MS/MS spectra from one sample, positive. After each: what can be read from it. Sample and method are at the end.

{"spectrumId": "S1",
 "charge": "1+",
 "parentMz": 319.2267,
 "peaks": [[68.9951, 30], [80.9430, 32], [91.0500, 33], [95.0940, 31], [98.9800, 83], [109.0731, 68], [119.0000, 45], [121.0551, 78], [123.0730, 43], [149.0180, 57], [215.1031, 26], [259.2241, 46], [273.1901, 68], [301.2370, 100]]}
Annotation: Best ion formula, uncertain: C20H31O3+. Elutes at 801 s.

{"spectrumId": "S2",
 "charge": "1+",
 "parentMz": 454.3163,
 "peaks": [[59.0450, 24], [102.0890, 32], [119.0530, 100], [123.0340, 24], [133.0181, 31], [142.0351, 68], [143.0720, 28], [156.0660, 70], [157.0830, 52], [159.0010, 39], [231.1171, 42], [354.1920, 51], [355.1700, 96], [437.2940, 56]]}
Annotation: Best ion formula, uncertain: C25H44NO6+. A better scan would help confirm this. Some main peaks are unassigned, so the spectrum may be mixed. Elutes at 800 s.

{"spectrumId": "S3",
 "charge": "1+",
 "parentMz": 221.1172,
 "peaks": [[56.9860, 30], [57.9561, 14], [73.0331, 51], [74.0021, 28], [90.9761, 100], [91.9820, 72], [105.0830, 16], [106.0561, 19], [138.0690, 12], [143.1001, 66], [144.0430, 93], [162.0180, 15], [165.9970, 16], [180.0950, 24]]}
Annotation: Best ion formula, uncertain: C13H17O3+. A better scan would help confirm this. Some main peaks are unassigned, so the spectrum may be mixed. Elutes at 800 s.

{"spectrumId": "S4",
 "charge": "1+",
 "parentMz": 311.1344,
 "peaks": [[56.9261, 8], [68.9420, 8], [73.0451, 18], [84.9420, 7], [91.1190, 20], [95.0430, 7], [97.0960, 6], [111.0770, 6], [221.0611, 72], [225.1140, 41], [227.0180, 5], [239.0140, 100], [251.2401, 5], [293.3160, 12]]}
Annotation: Likely siloxane background ion. A better scan would help confirm this. Confidence 0.93. Elutes at 799 s.

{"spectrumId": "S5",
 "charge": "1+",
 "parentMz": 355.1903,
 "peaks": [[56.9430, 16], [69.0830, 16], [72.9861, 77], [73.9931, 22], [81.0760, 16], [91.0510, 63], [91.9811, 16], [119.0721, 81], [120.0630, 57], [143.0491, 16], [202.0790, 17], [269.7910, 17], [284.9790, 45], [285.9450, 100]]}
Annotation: Likely siloxane background ion. A better scan would help confirm this. Confidence 0.93. Elutes at 801 s.

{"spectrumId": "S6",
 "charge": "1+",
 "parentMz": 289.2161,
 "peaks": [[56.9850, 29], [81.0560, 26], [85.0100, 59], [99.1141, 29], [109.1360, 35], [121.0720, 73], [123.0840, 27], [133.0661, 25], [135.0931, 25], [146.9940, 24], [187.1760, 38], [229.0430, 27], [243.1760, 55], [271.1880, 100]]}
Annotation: Best ion formula, uncertain: C19H29O2+. A better scan would help confirm this. Some main peaks are unassigned, so the spectrum may be mixed. Elutes at 800 s.

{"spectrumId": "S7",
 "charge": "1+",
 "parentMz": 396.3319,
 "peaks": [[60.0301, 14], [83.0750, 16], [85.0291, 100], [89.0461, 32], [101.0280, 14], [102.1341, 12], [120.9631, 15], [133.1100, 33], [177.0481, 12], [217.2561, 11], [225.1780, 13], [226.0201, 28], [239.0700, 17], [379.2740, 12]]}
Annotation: Formula: undetermined. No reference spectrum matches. Elutes at 800 s.

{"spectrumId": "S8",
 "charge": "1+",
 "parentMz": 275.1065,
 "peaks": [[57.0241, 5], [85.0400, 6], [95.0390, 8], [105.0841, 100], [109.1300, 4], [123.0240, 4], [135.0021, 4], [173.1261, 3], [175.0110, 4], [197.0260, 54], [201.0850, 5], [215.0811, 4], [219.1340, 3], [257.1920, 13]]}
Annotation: Composition C19H15O2+; not identified further. A better scan would help confirm this. Some main peaks are unassigned, so the spectrum may be mixed. Elutes at 800 s.

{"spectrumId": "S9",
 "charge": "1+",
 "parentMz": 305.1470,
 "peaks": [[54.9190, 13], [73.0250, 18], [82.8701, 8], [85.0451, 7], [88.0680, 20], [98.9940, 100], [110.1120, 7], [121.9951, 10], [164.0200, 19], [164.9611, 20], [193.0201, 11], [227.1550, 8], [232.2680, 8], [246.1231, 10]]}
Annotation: Best ion formula, uncertain: C14H22N2NaO4+. This ion alone may not settle the call. Elutes at 800 s.

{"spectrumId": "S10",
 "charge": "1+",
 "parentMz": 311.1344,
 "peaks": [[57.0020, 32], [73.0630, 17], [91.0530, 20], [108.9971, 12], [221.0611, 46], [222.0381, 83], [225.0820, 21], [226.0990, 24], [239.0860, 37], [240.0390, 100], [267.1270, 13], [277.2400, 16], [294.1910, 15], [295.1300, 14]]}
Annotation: Likely siloxane background ion. A better scan would help confirm this. Confidence 0.93. Elutes at 801 s.

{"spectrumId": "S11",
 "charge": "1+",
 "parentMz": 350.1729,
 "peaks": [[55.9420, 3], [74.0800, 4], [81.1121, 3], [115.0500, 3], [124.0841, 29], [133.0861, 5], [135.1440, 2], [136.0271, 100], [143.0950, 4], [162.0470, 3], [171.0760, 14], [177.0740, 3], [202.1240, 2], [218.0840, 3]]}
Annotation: Formula: undetermined. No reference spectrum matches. Elutes at 800 s.

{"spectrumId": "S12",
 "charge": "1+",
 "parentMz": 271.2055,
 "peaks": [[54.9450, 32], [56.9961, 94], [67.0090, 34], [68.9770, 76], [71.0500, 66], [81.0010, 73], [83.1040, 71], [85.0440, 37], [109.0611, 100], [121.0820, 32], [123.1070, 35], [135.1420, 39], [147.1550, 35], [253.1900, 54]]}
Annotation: Formula: undetermined. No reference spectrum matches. Elutes at 800 s.

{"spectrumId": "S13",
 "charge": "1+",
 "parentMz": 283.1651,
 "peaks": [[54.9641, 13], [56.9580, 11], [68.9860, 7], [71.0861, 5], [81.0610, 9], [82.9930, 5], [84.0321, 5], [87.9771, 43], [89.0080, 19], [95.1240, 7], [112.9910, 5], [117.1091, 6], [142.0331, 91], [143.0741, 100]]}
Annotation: Best ion formula, uncertain: C14H23N2O4+. A better scan would help confirm this. Some main peaks are unassigned, so the spectrum may be mixed. Elutes at 800 s.

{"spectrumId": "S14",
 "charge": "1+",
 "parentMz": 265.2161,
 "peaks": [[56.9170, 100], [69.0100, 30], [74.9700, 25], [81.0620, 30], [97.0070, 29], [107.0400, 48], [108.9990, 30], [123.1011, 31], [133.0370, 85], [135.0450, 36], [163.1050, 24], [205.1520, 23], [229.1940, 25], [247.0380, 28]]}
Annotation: Losses from the precursor: 2 H2O to 229.1940. Formula: undetermined. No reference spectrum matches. Elutes at 800 s.

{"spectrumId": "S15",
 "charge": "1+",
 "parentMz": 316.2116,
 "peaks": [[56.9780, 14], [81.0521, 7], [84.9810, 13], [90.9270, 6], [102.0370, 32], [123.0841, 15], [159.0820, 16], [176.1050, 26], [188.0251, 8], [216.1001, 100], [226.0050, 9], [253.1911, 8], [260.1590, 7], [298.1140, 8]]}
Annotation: Best ion formula, uncertain: C16H30NO5+. A better scan would help confirm this. Elutes at 800 s.

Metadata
Organism or sample type: Homo sapiens
Instrument: Orbitrap Eclipse
Study design: Lipidomics of NIST SRM 1950 reference plasma was used to test a capillary LC/nanoelectrospray method on an Orbitrap Tribrid instrument. MS/MS acquisition in the Orbitrap analyzer was compared with acquisition in the quadrupole linear ion trap (QLT), each in triplicate.
Method: MS/MS in quadrupole linear ion trap
Material: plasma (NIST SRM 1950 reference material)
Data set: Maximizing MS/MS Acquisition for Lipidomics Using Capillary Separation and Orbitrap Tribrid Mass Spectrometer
